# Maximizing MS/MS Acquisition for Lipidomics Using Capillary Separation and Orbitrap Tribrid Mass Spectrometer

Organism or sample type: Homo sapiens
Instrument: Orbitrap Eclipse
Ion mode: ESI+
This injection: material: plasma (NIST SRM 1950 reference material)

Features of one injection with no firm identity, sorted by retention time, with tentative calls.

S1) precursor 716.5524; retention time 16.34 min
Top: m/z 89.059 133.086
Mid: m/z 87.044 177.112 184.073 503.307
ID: Likely formula C36H74O12 ([M+NH4]+, ion C36H78NO12+). Class: Organooxygen compounds. (p = 0.77).
Chance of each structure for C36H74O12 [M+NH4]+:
- CCCCCCCCCCCCCCOCCOCCOCCOCCOCCOCCOCCOCCOCCOCCOCCO, p=0.46
- other, p=0.54

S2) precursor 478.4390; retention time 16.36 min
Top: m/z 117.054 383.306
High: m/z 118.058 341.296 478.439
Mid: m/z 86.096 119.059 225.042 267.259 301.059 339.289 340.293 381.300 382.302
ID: Small ions: 117.054 C5H9O3+, 86.096 C5H12N+.

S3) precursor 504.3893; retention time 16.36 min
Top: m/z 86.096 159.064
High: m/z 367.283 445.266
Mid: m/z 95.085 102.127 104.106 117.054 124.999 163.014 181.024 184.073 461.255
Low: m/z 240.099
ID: Small ions: 117.054 C5H9O3+, 104.106 C5H14NO+, 102.127 C6H16N+, 95.085 C7H11+, 86.096 C5H12N+. Possible markers: 104.106 (choline). Tentative formulas, best first: C27H54NO7+ (56% of fragment height).

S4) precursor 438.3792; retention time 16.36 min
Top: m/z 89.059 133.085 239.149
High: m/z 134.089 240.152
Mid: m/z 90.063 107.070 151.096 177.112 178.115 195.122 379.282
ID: Likely formula C23H48O6 ([M+NH4]+, ion C23H52NO6+). Class: Organooxygen compounds. (p = 0.89).
Chance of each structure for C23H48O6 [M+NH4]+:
- 2-[2-[2-[2-(2-tridecoxyethoxy)ethoxy]ethoxy]ethoxy]ethanol, CCCCCCCCCCCCCOCCOCCOCCOCCOCCO, p=0.13
- CCCCCCCCCCCC(C)OCCOCCOCCOCCOCCO (in silico), p=0.08
- CCCCCCCC(CCCCC)OCCOCCOCCOCCOCCO, p=0.03
- other, p=0.76

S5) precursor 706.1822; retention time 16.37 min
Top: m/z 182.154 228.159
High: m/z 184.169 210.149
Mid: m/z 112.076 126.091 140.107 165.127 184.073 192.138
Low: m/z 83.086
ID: Small ions: 165.127 C11H17O+, 140.107 C8H14NO+, 126.091 C7H12NO+, 112.076 C6H10NO+. Tentative formulas, best first: C34H39BrF2NO8+ (100% of fragment height).

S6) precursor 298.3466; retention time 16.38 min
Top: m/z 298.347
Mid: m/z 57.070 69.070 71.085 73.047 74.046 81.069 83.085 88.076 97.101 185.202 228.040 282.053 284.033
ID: Ion formula probably C20H44N+.

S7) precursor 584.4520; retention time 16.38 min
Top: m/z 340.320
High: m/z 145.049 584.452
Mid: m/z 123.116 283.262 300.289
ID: Likely formula C33H61NO7 ([M+H]+, ion C33H62NO7+). Class: Fatty Acyls. (p = 0.90).
Chance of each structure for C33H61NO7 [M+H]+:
- CCCCCCCCCCCCCCCC(=O)OCCN1C(C)(C)CC(OC(=O)CCC(=O)OCCO)CC1(C)C (in silico), p=0.19
- other, p=0.81

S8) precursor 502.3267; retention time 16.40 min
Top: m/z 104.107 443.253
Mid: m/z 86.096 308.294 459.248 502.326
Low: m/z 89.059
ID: Neutral losses: C3H9N to 443.253. Likely formula C24H50NO6P ([M+Na]+, ion C24H50NNaO6P+). Class: Glycerophospholipids. (p = 0.98)

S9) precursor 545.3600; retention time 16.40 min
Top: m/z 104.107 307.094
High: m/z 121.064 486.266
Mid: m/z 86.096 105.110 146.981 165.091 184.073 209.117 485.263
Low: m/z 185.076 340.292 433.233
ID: Small ions: 121.064 C8H9O+, 104.107 C5H14NO+, 86.096 C5H12N+. Possible markers: 104.107 (choline).

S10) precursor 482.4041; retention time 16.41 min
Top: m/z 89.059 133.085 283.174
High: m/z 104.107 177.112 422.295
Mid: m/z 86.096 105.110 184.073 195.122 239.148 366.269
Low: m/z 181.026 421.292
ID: Ion formula probably C25H56NO7+. (p = 0.76)

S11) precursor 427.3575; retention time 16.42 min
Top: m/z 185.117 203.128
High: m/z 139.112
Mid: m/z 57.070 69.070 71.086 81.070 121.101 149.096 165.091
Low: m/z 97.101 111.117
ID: Small ions: 165.091 C10H13O2+, 139.112 C9H15O+, 121.101 C9H13+, 71.086 C5H11+, 57.070 C4H9+.

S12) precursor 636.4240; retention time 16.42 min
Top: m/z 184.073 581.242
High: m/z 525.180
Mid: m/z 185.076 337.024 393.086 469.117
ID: Ion formula probably C32H63NO9P+. This spectrum alone may not be enough to confirm it. Some main peaks are unassigned, so the spectrum may be mixed.

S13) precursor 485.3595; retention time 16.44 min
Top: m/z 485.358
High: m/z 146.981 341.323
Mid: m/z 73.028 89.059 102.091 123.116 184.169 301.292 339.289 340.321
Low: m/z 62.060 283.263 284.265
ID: Small ions: 123.116 C9H15+, 102.091 C5H12NO+, 89.059 C4H9O2+, 73.028 C3H5O2+, 62.060 C2H8NO+.

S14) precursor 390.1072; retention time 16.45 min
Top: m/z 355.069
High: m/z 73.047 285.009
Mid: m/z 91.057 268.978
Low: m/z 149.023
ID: Likely siloxane background ion. (p = 0.95)

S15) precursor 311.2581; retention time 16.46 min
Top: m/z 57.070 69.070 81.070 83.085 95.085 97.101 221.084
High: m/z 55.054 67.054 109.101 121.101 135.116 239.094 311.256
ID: Likely formula C19H36O4 ([M+H-H2O]+, ion C19H35O3+). Class: Glycerolipids. (p = 0.87)
